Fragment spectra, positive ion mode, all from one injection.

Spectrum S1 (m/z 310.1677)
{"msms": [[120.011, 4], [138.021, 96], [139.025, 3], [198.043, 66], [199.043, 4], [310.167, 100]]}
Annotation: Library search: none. Tentative formulas, best first: C13H28NO5S+ (59% of fragment height). The first would be C13H27NO5S as [M+H]+. Elutes at 2.7 min.

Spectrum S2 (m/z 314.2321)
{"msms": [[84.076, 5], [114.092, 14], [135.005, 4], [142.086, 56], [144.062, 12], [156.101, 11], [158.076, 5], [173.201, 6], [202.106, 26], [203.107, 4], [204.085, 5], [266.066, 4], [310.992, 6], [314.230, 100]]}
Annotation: Ion formula probably C17H32NO4+. Confidence 0.85. Elutes at 2.8 min.

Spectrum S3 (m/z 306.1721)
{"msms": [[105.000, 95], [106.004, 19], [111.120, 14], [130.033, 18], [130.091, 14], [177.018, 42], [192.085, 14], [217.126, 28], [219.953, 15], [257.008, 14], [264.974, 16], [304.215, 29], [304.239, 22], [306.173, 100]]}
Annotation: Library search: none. Formula: undetermined. Elutes at 2.8 min.

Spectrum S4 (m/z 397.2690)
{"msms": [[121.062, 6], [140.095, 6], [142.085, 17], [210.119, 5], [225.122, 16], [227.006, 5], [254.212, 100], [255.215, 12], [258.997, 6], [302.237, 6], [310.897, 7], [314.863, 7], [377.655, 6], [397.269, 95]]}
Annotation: Ion formula probably C21H37N2O5+. A better scan would help confirm this. Confidence 0.74. Elutes at 2.9 min.

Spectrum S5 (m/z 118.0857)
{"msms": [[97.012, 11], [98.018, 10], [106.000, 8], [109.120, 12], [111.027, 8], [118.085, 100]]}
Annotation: Ion formula probably C5H12NO2+. Elutes at 2.9 min.

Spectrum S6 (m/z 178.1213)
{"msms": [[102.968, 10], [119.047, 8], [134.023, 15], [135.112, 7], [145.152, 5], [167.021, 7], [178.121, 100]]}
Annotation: Ion formula probably C11H16NO+. A better scan would help confirm this. Elutes at 3.0 min.

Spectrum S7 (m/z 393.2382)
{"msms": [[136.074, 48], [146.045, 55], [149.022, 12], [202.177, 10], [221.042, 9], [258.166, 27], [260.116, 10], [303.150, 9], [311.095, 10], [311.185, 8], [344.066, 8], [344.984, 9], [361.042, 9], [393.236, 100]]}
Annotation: Ion formula probably C21H33N2O5+. Elutes at 3.0 min.

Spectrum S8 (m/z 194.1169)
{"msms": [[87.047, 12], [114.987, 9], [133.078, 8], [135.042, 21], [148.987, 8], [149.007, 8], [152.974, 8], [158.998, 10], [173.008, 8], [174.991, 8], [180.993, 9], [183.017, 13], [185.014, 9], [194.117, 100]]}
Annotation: Ion formula probably C11H16NO2+. Elutes at 3.2 min.

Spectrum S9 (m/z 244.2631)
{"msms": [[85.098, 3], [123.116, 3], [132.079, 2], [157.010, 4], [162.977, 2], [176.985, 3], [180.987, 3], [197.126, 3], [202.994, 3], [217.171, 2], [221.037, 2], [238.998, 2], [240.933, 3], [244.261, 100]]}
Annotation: Ion formula probably C15H34NO+. A better scan would help confirm this. Elutes at 3.3 min.

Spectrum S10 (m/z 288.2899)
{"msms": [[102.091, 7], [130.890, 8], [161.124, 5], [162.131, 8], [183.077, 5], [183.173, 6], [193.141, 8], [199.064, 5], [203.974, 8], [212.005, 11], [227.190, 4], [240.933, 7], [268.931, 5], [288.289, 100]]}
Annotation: Ion formula probably C17H38NO2+. A better scan would help confirm this. Elutes at 3.3 min.

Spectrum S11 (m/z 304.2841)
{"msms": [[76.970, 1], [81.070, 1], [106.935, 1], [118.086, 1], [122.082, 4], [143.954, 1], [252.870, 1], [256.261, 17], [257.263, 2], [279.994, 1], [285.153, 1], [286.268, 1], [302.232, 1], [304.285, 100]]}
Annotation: [M+H]+ of C17H37NO3; a weak lead is N,N-bis(2-hydroxyethyl)tridecan-1-amine oxide, CCCCCCCCCCCCC[N+]([O-])(CCO)CCO or something close to it. Confidence 0.52. Elutes at 3.4 min.
Possible structures for C17H37NO3 [M+H]+ (probability): 0.39 N,N-bis(2-hydroxyethyl)tridecan-1-amine oxide, CCCCCCCCCCCCC[N+]([O-])(CCO)CCO | 0.61 other

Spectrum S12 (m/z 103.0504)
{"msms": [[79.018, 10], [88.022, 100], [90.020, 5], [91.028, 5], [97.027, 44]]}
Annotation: Ion formula probably C3H7N2O2+. Much of the strong signal is not assigned to this ion. Elutes at 3.4 min.

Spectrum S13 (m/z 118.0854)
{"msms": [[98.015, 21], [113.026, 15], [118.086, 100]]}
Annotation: Ion formula probably C5H12NO2+. A better scan would help confirm this. Elutes at 3.5 min.

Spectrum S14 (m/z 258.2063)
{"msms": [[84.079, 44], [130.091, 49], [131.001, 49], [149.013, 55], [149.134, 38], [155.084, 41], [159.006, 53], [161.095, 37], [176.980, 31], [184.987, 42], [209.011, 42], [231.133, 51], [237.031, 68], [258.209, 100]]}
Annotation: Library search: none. Formula: undetermined. Elutes at 3.5 min.

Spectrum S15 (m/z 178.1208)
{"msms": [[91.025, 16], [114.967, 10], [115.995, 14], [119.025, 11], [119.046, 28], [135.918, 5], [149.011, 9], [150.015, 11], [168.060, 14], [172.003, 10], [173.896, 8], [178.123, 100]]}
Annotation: Ion formula probably C11H16NO+. A better scan would help confirm this. Elutes at 3.6 min.

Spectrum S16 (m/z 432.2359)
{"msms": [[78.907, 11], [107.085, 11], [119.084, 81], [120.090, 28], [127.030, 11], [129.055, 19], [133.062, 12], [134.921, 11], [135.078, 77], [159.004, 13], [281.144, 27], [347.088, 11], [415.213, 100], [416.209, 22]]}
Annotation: Ion formula probably C24H34NO6+. Much of the strong signal is not assigned to this ion. Elutes at 3.7 min.

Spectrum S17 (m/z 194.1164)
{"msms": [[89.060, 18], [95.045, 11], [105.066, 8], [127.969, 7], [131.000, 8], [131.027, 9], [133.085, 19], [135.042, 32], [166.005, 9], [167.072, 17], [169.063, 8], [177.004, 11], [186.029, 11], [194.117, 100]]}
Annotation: Ion formula probably C11H16NO2+. A better scan would help confirm this. Elutes at 3.7 min.

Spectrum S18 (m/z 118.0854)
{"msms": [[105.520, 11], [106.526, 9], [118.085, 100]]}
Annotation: Ion formula probably C5H12NO2+. A better scan would help confirm this. Elutes at 4.0 min.

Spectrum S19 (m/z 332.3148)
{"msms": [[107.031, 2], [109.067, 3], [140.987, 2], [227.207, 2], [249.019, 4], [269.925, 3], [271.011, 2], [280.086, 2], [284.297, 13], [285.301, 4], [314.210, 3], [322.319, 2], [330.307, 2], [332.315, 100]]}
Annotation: Ion formula probably C19H42NO3+. Elutes at 4.1 min.

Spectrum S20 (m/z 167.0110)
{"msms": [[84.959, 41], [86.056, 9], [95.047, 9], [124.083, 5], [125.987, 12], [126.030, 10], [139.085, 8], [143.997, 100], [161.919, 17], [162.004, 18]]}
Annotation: Likely inorganic or metal-containing ion. Confidence 0.80. Elutes at 4.1 min.

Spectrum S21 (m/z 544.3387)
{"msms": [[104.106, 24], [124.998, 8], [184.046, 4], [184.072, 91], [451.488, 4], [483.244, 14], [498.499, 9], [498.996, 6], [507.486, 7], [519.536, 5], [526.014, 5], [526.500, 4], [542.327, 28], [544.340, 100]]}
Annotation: C28H51NO7P+; most likely C28H50NO7P as [M+H]+. No structure assigned. Confidence 0.90. Elutes at 4.2 min.

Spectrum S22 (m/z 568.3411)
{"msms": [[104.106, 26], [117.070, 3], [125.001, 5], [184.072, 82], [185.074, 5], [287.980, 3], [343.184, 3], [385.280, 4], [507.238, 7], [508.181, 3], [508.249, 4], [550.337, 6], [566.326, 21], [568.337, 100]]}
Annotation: A weak lead: LPC 22:6, C30H50NO7P, [M+H]+. Confidence 0.65. Elutes at 4.2 min.

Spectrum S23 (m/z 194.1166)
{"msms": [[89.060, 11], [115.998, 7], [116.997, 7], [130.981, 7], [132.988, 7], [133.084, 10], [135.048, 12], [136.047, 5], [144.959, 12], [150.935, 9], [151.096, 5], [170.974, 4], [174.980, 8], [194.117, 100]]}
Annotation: Ion formula probably C11H16NO2+. A better scan would help confirm this. Elutes at 4.2 min.

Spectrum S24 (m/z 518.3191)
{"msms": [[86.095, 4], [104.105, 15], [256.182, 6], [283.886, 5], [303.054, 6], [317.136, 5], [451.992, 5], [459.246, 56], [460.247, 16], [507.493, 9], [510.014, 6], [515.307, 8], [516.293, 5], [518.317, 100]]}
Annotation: A weak lead: LPC 16:0, C24H50NO7P, [M+Na]+. Confidence 0.67. Elutes at 4.5 min.

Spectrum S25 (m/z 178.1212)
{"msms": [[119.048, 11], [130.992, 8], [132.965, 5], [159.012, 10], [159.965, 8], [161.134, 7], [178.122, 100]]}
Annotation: Ion formula probably C11H16NO+. A better scan would help confirm this. Elutes at 4.7 min.

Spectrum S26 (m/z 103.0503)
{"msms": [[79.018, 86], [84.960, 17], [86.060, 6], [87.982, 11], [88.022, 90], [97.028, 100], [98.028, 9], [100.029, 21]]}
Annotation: Ion formula probably C3H7N2O2+. Much of the strong signal is not assigned to this ion. Elutes at 4.7 min.

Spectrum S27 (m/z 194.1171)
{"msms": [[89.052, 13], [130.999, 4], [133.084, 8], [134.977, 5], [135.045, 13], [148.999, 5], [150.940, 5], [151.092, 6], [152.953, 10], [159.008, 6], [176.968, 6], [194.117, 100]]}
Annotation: Ion formula probably C11H16NO2+. Elutes at 4.8 min.

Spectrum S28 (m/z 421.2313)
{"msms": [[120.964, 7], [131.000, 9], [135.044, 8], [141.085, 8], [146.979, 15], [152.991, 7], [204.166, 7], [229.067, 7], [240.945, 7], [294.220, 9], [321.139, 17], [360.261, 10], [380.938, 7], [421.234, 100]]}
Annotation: Composition C18H39NaO7P+; not identified further. A better scan would help confirm this. Elutes at 4.9 min.

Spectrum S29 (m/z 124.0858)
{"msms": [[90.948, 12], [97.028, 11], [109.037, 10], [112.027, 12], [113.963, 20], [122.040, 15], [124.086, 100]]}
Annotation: Ion formula probably C6H10N3+. A better scan would help confirm this. Elutes at 5.1 min.

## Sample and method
Species: Mus musculus
Acquired on: maXis
Study: CalTech murine model autism study
Repository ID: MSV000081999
